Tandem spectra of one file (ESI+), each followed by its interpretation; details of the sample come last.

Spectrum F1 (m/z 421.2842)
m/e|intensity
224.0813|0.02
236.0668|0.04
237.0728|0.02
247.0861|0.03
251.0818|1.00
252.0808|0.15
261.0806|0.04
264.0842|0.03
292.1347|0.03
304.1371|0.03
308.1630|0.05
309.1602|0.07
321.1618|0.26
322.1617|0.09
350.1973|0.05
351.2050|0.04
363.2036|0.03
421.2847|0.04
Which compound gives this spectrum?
Ion C27H37N2O2+, likely [M+H]+ of C27H36N2O2; structure open. This scan alone may not settle the call. Eluted at 10.0 min.
Structure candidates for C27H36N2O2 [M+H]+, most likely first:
- 0.09 1-(2-ethylhexylamino)-4-(pentylamino)anthracene-9,10-dione, CCCCCNc1ccc(NCC(CC)CCCC)c2c1C(=O)c1ccccc1C2=O
- 0.07 CCCCCCCCNc1ccc(NCCCCC)c2c1C(=O)c1ccccc1C2=O (in silico)
- 0.84 other
Annotated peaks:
- 251.0818 C15H11N2O2+
- 308.1630 C20H22NO2+
- 309.1602 C19H21N2O2+
- 421.2847 C27H37N2O2+ (precursor)

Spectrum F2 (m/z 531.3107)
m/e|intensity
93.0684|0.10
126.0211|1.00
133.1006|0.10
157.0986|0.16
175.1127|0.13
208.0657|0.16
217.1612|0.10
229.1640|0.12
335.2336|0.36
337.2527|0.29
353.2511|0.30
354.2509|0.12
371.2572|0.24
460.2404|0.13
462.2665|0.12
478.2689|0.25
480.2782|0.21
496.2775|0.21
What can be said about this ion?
Ion C26H47N2O7S+, likely [M+NH4]+ of C26H43NO7S; structure open. Likely class: Steroids and steroid derivatives. This scan alone may not settle the call. Eluted at 4.4 min.
Structure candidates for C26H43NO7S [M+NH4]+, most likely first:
- 0.18 7-oxo-taurodeoxycholate, CC(CCC(=O)NCCS(=O)(=O)O)C1CCC2C3C(=O)CC4CC(O)CCC4(C)C3CC(O)C12C
- 0.11 CC(CCC(=O)NCCS(=O)(=O)O)C1CCC2C3C(O)C(=O)C4CC(O)CCC4(C)C3CCC12C (in silico)
- 0.71 other
Annotated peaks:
- 93.0684 C7H9+
- 126.0211 C2H8NO3S+
- 133.1006 C10H13+
- 175.1127 C12H15O+
- 208.0657 C10H12N2OS+•
- 217.1612 C12H25OS+
- 354.2509 C19H34N2O4+•
- 371.2572 C24H35O3+

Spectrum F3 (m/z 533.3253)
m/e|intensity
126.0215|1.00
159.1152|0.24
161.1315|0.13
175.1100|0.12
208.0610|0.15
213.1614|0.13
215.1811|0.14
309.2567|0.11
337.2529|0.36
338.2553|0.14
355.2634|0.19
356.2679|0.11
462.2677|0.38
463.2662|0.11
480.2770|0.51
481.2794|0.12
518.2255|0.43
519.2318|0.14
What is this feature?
Ion C26H49N2O7S+, likely [M+NH4]+ of C26H45NO7S; structure open. Likely class: Steroids and steroid derivatives. Eluted at 4.3 min.
Structure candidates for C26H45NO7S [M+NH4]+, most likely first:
- 0.30 taurohyocholic acid, CC(CCC(=O)NCCS(=O)(=O)O)C1CCC2C3C(O)C(O)C4CC(O)CCC4(C)C3CCC12C
- 0.15 CC(CCC(=O)NCCS(=O)(=O)O)C1CCC2C3(O)CCC4CC(O)CCC4(C)C3CC(O)C12C
- 0.03 CC(CCC(=O)NCCS(=O)(=O)O)C1CCC2C3C(O)CC4CC(O)CCC4(C)C3(O)CCC12C
- 0.52 other
Annotated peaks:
- 126.0215 C2H8NO3S+
- 161.1315 C12H17+
- 175.1100 C12H15O+
- 208.0610 C10H10NO4+
- 215.1811 C13H27S+
- 309.2567 C23H33+
- 462.2677 C26H40NO4S+ loss of H9NO3
- 480.2770 C26H42NO5S+ loss of 2 H2O + NH3

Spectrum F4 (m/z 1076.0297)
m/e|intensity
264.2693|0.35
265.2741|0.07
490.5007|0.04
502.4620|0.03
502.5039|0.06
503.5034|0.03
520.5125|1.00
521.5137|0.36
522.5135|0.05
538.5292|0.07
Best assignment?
Composition C68H135N2O6+; not identified further. Much of the strong signal is not assigned to this ion. Eluted at 12.0 min.

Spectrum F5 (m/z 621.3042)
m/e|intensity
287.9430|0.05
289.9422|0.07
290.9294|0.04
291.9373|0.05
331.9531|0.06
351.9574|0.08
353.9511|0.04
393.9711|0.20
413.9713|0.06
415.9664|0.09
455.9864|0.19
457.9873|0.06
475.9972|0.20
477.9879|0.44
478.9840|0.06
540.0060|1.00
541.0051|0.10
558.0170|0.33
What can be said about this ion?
Composition C29H50O12P+; not identified further. This scan alone may not settle the call. Much of the strong signal is not assigned to this ion. Eluted at 6.3 min.

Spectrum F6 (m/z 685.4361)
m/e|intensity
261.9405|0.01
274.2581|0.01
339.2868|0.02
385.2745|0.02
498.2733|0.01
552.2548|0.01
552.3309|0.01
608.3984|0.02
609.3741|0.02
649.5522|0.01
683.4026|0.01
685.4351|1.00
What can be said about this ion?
Ion formula probably C42H63NaO4P+. This ion alone may not settle the call. Eluted at 11.8 min.

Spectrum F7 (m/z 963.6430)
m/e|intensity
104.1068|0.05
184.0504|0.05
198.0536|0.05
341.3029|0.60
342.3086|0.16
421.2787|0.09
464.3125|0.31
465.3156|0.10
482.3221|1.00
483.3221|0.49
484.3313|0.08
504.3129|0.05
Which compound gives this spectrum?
Ion formula probably C46H97N2O14P2+. This scan alone may not settle the call. Eluted at 7.2 min.
Annotated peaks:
- 104.1068 C5H14NO+
- 341.3029 C21H41O3+

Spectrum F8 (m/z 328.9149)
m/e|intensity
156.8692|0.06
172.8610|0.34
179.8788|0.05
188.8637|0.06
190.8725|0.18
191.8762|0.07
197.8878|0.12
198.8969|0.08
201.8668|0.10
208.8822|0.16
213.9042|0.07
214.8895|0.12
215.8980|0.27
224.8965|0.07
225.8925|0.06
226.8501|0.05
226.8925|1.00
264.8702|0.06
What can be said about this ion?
Reads as inorganic or metal-containing ion. Eluted at 13.9 min.

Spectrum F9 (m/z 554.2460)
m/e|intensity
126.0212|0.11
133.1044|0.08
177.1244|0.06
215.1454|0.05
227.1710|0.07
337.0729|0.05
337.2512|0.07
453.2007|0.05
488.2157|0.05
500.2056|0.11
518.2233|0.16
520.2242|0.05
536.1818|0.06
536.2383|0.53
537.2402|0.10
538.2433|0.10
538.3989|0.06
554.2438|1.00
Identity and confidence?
Mass differences fit 2 H2O to 518.2233. Tentative formulas, best first: C30H37FN3O4S+, score 0.10. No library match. Eluted at 4.2 min.

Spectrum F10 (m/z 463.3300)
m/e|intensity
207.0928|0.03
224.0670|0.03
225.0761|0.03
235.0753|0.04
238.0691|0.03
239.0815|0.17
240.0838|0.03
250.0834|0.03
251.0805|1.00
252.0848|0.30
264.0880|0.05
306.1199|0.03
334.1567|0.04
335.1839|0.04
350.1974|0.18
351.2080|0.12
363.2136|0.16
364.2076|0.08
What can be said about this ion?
Tentatively 1,4-bis(octylamino)anthracene-9,10-dione, CCCCCCCCNc1ccc(NCCCCCCCC)c2c1C(=O)c1ccccc1C2=O or a related isomer (C30H42N2O2, [M+H]+). Likely class: Anthracenes. Eluted at 10.7 min.
Structure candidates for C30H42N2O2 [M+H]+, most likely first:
- 0.25 1,4-bis(octylamino)anthracene-9,10-dione, CCCCCCCCNc1ccc(NCCCCCCCC)c2c1C(=O)c1ccccc1C2=O
- 0.25 1,4-bis(2-ethylhexylamino)anthracene-9,10-dione, CCCCC(CC)CNc1ccc(NCC(CC)CCCC)c2c1C(=O)c1ccccc1C2=O
- 0.50 other
Annotated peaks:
- 235.0753 C16H11O2+
- 239.0815 C14H11N2O2+
- 251.0805 C15H11N2O2+
- 350.1974 C22H26N2O2+•
- 351.2080 C22H27N2O2+

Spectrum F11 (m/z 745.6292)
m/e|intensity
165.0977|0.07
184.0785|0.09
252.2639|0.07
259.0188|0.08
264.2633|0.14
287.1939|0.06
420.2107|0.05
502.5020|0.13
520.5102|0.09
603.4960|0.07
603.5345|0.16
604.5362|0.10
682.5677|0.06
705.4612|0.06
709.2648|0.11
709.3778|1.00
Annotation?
Ion formula probably C42H85N2O8+. Much of the strong signal is not assigned to this ion. Eluted at 10.6 min.

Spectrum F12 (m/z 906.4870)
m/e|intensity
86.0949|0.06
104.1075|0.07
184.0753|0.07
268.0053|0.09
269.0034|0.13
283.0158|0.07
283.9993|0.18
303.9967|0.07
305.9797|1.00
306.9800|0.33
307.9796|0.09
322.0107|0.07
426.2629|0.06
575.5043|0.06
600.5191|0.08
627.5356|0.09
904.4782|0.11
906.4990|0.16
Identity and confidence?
Low-mass fragments fit 104.1075 C5H14NO+. Formula: undetermined. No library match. Eluted at 9.4 min.

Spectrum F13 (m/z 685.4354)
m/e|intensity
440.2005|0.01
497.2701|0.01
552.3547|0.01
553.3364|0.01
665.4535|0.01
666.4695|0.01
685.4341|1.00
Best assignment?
Ion formula probably C42H63NaO4P+. This ion alone may not settle the call. Eluted at 11.8 min.

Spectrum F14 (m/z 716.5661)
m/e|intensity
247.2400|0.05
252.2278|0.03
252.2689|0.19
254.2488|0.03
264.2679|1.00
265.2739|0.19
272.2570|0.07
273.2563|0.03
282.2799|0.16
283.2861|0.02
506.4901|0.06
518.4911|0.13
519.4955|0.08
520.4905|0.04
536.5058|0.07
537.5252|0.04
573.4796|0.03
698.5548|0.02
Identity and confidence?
Probably HexCer 34:1;O3, C40H77NO9, as [M+H]+. Eluted at 10.3 min.
Annotated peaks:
- 247.2400 C18H31+
- 252.2689 C17H34N+
- 264.2679 C18H34N+
- 272.2570 C16H34NO2+
- 282.2799 C18H36NO+
- 506.4901 C33H64NO2+
- 518.4911 C34H64NO2+
- 536.5058 C34H66NO3+

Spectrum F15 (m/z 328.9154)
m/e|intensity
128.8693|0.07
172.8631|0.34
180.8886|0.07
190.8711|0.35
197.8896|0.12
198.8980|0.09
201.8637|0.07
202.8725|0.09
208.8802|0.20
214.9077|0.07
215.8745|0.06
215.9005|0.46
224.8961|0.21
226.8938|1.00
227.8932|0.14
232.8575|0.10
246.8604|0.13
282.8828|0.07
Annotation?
Reads as inorganic or metal-containing ion. Eluted at 13.9 min.

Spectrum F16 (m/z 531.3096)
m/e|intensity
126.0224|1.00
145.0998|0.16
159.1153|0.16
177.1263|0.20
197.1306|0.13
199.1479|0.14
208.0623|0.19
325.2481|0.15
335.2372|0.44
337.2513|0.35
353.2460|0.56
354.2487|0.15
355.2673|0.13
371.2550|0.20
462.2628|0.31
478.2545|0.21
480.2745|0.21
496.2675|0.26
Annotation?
Ion formula probably C26H47N2O7S+. Likely class: Steroids and steroid derivatives. Eluted at 4.4 min.
Structure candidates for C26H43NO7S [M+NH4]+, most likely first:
- 0.14 CC(CCC(=O)NCCS(=O)(=O)O)C1CCC2C3C(=O)C(O)C4CC(O)CCC4(C)C3CCC12C (in silico)
- 0.86 other
Annotated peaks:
- 126.0224 C2H8NO3S+
- 145.0998 C11H13+
- 159.1153 C12H15+
- 177.1263 C12H17O+
- 197.1306 C15H17+
- 199.1479 C15H19+
- 208.0623 C7H14NO4S+
- 325.2481 C18H33N2O3+
- 355.2673 C21H39O2S+

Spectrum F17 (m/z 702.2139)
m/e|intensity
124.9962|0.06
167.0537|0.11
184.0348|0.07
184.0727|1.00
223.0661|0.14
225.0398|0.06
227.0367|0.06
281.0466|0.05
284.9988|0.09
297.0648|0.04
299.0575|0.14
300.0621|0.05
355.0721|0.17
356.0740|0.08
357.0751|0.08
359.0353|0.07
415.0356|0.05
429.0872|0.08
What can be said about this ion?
Reads as siloxane background ion. Eluted at 9.8 min.

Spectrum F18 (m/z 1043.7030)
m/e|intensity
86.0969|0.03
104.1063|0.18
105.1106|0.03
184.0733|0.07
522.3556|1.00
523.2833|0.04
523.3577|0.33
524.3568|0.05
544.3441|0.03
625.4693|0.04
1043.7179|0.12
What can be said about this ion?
Composition C52H105N2O14P2+; not identified further. Much of the strong signal is not assigned to this ion. Eluted at 6.9 min.

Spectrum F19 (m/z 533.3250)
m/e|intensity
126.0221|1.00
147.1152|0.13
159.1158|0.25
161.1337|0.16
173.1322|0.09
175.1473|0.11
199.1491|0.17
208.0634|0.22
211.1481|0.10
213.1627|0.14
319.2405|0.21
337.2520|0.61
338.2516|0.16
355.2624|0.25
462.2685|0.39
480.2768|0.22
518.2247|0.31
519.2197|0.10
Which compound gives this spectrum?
Ion C26H49N2O7S+, likely [M+NH4]+ of C26H45NO7S; structure open. Likely class: Steroids and steroid derivatives. Eluted at 4.3 min.
Structure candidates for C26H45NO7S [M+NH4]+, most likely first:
- 0.30 taurohyocholic acid, CC(CCC(=O)NCCS(=O)(=O)O)C1CCC2C3C(O)C(O)C4CC(O)CCC4(C)C3CCC12C
- 0.15 CC(CCC(=O)NCCS(=O)(=O)O)C1CCC2C3(O)CCC4CC(O)CCC4(C)C3CC(O)C12C
- 0.03 CC(CCC(=O)NCCS(=O)(=O)O)C1CCC2C3C(O)CC4CC(O)CCC4(C)C3(O)CCC12C
- 0.52 other
Annotated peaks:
- 126.0221 C2H8NO3S+
- 147.1152 C11H15+
- 159.1158 C12H15+
- 173.1322 C13H17+
- 175.1473 C13H19+
- 199.1491 C15H19+
- 208.0634 C7H14NO4S+
- 211.1481 C16H19+
- 213.1627 C16H21+
- 355.2624 C24H35O2+
- 462.2685 C26H40NO4S+ loss of H9NO3
- 480.2768 C26H42NO5S+ loss of 2 H2O + NH3

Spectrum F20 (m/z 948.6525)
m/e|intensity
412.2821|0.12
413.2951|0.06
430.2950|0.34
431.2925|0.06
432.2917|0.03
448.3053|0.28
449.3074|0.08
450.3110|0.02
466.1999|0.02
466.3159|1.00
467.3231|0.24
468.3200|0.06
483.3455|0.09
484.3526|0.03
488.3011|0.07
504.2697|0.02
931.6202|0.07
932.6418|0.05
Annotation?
Ion formula probably C52H90N3O12+. This ion alone may not settle the call. Eluted at 5.0 min.
Annotated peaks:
- 413.2951 C29H37N2+
- 430.2950 C26H40NO4+
- 448.3053 C26H42NO5+
- 466.3159 C26H44NO6+
- 483.3455 C31H47O4+
- 931.6202 C52H87N2O12+ loss of NH3

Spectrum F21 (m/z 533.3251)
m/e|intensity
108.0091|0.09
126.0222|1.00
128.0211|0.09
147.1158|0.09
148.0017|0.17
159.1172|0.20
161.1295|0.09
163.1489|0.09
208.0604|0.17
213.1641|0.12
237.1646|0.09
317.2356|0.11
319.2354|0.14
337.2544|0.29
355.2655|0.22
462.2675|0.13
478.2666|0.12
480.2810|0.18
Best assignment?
Tentatively taurohyocholic acid, CC(CCC(=O)NCCS(=O)(=O)O)C1CCC2C3C(O)C(O)C4CC(O)CCC4(C)C3CCC12C or a related isomer (C26H45NO7S, [M+NH4]+). Likely class: Steroids and steroid derivatives. Eluted at 4.5 min.
Structure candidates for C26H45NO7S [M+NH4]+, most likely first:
- 0.31 taurohyocholic acid, CC(CCC(=O)NCCS(=O)(=O)O)C1CCC2C3C(O)C(O)C4CC(O)CCC4(C)C3CCC12C
- 0.15 CC(CCC(=O)NCCS(=O)(=O)O)C1CCC2C3(O)CCC4CC(O)CCC4(C)C3CC(O)C12C
- 0.05 CC(CCC(=O)NCCS(=O)(=O)O)C1CCC2(O)C3C(O)CC4CC(O)CCC4(C)C3CCC12C
- 0.49 other
Annotated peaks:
- 126.0222 C2H8NO3S+
- 147.1158 C11H15+
- 159.1172 C12H15+
- 163.1489 C12H19+
- 208.0604 C10H10NO4+
- 213.1641 C16H21+
- 237.1646 C18H21+
- 319.2354 C19H31N2O2+
- 355.2655 C21H39O2S+
- 462.2675 C26H40NO4S+ loss of H9NO3

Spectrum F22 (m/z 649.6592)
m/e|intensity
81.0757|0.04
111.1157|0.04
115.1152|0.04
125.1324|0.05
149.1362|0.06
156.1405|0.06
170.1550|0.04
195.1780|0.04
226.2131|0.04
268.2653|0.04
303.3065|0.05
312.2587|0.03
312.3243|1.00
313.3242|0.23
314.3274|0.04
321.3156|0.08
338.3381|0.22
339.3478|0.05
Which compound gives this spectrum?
Low-mass fragments fit 125.1324 C9H17+. Tentative formulas, best first: C42H85N2O2+, score 0.16. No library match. Eluted at 9.7 min.

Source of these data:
Organism: Mus musculus
Acquired on: maXis
Method: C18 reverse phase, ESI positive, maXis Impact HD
Health: healthy
Background: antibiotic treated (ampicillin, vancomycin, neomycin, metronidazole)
Material: gall bladder
Extract: methanol-water (7:3)
Treatment: gavage of Glycocholic acid
Dataset: Antibiotic Mice All Tissue
Keywords: Antibiotics, Bile Acids, Mice tissue
